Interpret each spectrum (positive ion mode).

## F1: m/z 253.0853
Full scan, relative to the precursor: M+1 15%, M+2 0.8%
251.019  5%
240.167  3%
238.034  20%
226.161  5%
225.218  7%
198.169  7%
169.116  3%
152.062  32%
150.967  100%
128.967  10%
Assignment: Tentative composition C16H13O3+. A better scan would help confirm this. Eluted at 73.3 min. Energy setting: 35.

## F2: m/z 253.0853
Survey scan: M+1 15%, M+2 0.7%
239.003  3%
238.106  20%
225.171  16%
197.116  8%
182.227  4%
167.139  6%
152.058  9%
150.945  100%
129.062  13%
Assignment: Tentative composition C16H13O3+. A better scan would help confirm this. Much of the strong signal is not assigned to this ion. Eluted at 73.4 min. Energy setting: 35.

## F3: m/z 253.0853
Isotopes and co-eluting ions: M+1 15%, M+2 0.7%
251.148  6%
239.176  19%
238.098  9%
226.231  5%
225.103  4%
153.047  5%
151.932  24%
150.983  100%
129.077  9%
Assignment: Tentative composition C16H13O3+. A better scan would help confirm this. Eluted at 73.4 min. Energy setting: 35.

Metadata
Listed for the study as a whole: Petroselinum crispum, blank sample
Instrument: LTQ-FT (Thermo Fisher Scientific)
Sample metadata: treatment: cultivation shelf grown; organism: Petroselinum crispum; tissue: shoot
Title: LC-MS analysis of parsley
Repository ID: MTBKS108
